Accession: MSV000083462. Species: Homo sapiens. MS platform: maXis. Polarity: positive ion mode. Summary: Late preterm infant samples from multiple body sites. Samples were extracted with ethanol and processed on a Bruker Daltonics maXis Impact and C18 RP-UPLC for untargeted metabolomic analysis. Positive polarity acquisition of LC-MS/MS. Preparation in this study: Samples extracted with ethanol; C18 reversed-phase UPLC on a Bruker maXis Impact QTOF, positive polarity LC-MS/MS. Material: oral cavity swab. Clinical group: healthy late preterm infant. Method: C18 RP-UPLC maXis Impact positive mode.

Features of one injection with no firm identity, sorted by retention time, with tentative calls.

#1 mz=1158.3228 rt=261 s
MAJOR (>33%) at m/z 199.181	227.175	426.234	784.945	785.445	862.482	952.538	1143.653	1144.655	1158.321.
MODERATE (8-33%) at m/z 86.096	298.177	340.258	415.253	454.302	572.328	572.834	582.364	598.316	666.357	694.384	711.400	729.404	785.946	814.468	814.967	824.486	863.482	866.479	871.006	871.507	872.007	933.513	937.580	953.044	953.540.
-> Small ions: 86.096 C5H12N+. Often a marker: 86.096 (leucine or isoleucine immonium); isomers are possible.

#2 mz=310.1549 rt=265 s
MAJOR (>33%) at m/z 195.092 [C13H11N2+].
MODERATE (8-33%) at m/z 123.081 [C8H11O+]	196.092	264.112 [C16H14N3O+ (C2H6O lost)].
MINOR (<8%) at m/z 83.050 [C5H7O+]	88.075	92.048 [C6H6N+]	93.071	95.084	97.064	99.044 [C5H7O2+]	107.086 [C8H11+]	119.085	121.064	121.100	125.060	125.095	131.086 [C10H11+]	133.097	136.073	137.098	145.098	149.093	151.112	161.097	163.110	164.108	165.093	165.126	171.112	173.095	181.126	205.122	215.022	265.116	310.158 [precursor].
-> Likely formula C18H19N3O2 ([M+H]+, ion C18H20N3O2+). Confidence 0.83.

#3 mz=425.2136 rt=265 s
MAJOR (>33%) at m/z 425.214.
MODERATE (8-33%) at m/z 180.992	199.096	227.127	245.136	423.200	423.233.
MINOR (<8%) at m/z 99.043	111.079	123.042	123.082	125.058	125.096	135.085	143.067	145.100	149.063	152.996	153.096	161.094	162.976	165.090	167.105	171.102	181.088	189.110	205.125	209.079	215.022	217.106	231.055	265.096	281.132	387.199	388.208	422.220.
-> Small ions: 125.096 C8H13O+.

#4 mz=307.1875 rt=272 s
MAJOR (>33%) at m/z 307.188 [precursor].
MODERATE (8-33%) at m/z 105.034 [C7H5O+]	107.087	109.066	215.023.
MINOR (<8%) at m/z 81.070 [C6H9+]	93.071	95.084	105.070 [C8H9+]	113.097 [C7H13O+]	119.085 [C9H11+]	125.097 [C8H13O+]	131.085 [C10H11+]	133.102 [C10H13+]	135.078 [C7H12NaO+]	137.094 [C7H14NaO+]	145.100 [C11H13+]	147.116 [C11H15+]	149.057 [C7H10NaO2+]	149.094 [C8H14NaO+]	151.110	165.122	178.998	189.124	205.122 [C13H17O2+]	211.018	229.031	291.197	305.169.
-> Best ion formula, uncertain: C16H28NaO4+. Confidence 0.53.

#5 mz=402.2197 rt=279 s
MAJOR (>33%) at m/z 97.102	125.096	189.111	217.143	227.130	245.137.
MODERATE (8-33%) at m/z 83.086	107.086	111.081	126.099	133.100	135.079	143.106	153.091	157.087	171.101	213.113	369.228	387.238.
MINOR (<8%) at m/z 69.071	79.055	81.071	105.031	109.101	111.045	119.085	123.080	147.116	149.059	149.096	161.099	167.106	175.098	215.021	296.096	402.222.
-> Small ions: 153.091 C9H13O2+, 149.096 C10H13O+, 147.116 C11H15+, 125.096 C8H13O+, 111.081 C7H11O+, 109.101 C8H13+, 107.086 C8H11+, 83.086 C6H11+.

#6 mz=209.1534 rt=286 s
MAJOR (>33%) at m/z 105.034 [C7H5O+]	149.059.
MODERATE (8-33%) at m/z 77.040	95.050 [C6H7O+]	193.075.
MINOR (<8%) at m/z 105.069	106.037	133.099	150.064	169.075.
-> The ion is C13H21O2+. A better scan would help confirm this. Confidence 0.97.

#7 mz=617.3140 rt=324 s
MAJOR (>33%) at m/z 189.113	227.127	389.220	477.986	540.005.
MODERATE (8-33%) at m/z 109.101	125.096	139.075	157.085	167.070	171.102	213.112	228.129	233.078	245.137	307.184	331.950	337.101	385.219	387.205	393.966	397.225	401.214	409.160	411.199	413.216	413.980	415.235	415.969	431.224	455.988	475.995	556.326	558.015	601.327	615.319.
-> Small ions: 171.102 C9H15O3+, 109.101 C8H13+.

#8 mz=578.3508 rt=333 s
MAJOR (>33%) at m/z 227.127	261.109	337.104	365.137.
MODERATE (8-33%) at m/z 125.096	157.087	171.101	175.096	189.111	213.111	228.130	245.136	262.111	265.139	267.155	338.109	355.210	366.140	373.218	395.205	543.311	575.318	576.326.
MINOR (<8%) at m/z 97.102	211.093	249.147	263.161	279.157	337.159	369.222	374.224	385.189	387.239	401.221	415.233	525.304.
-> Best ion formula, uncertain: C28H52NO11+.

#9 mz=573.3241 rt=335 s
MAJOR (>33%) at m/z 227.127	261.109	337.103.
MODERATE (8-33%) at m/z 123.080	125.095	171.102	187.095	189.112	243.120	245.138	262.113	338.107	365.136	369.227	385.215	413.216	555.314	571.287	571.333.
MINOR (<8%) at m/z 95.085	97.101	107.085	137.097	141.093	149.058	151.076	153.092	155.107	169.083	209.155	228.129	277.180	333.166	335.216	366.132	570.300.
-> Small ions: 123.080 C8H11O+, 107.085 C8H11+, 97.101 C7H13+.

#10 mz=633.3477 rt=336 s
MAJOR (>33%) at m/z 189.112 [C9H17O4+]	227.127 [C12H19O4+]	445.243 [C22H37O9+]	631.346	633.353.
MODERATE (8-33%) at m/z 97.101 [C7H13+]	125.097 [C8H13O+]	155.106 [C9H15O2+]	171.100	173.115	228.131	245.136	319.189 [C19H27O4+]	321.167	321.202	323.176	337.102	351.207	369.193	397.223 [C21H33O7+]	399.236	415.232 [C21H35O8+]	427.233 [C22H35O8+]	569.329.
MINOR (<8%) at m/z 105.034 [C7H5O+]	133.087 [C6H13O3+]	317.168	319.224	341.168	349.200 [C20H29O5+]	353.190	365.135	369.228 [C20H33O6+]	373.214	416.239	595.440.
-> Best ion formula, uncertain: C31H53O13+.

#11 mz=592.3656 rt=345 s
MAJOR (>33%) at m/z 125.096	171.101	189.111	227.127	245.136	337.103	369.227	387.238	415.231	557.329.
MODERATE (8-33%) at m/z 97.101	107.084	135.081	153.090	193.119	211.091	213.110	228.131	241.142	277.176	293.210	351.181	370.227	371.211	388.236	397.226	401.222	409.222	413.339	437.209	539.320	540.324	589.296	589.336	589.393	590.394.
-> Likely formula C29H50O11 ([M+NH4]+, ion C29H54NO11+).

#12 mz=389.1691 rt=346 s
MAJOR (>33%) at m/z 277.043	333.107 [C12H23NaO7P+ (C4H8 lost)]	389.169 [precursor].
MODERATE (8-33%) at m/z 93.071 [C7H9+]	105.070 [C8H9+]	119.048	159.017 [C4H9NaO3P+]	175.015	177.028	202.970	259.033	287.101 [C11H21NaO5P+]	315.097 [C12H21NaO6P+ (C4H10O lost)]	331.127 [C13H25NaO6P+ (C3H6O lost)]	334.109.
MINOR (<8%) at m/z 81.069	95.087	99.044 [C5H7O2+]	105.033 [C7H5O+]	107.085 [C8H11+]	109.100	121.066 [C8H9O+]	123.002	125.093 [C6H14NaO+]	141.127 [C9H17O+]	147.118	179.001	195.039 [C4H13NaO5P+]	215.020	220.983 [C4H7NaO7P+]	231.036	233.060	260.035	275.065 [C9H17NaO6P+]	278.049	285.040.
-> Likely formula C16H31O7P ([M+Na]+, ion C16H31NaO7P+). Confidence 0.86.

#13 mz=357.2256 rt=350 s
MAJOR (>33%) at m/z 105.034 [C7H5O+]	121.028 [C7H5O2+]	163.075 [C10H11O2+]	179.070 [C10H11O3+].
MODERATE (8-33%) at m/z 95.085 [C7H11+]	97.102 [C7H13+]	109.102 [C8H13+]	125.096 [C8H13O+]	149.061	245.073	263.080	355.276.
MINOR (<8%) at m/z 83.087	95.047	97.066 [C6H9O+]	107.087	119.085 [C9H11+]	121.003	121.098	133.101 [C10H13+]	135.077	137.096 [C9H13O+]	180.074	189.118	197.007	207.140	235.206 [C16H27O+].
-> Best ion formula, uncertain: C19H33O6+. The call may need more than this one scan. Confidence 0.54.

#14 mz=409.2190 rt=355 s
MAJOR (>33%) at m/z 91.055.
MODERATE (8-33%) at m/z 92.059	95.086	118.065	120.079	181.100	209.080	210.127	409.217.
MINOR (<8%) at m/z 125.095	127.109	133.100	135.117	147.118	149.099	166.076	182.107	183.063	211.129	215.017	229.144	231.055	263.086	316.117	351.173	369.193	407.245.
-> Small ions: 118.065 C8H8N+, 95.086 C7H11+.

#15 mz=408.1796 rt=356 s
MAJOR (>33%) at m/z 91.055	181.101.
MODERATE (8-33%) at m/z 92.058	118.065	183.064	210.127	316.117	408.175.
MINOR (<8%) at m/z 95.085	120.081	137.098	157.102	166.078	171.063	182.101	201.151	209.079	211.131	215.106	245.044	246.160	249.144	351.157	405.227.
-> Small ions: 120.081 C8H10N+, 118.065 C8H8N+, 91.055 C7H7+. Often a marker: 91.055 (benzyl or tropylium); isomers are possible.
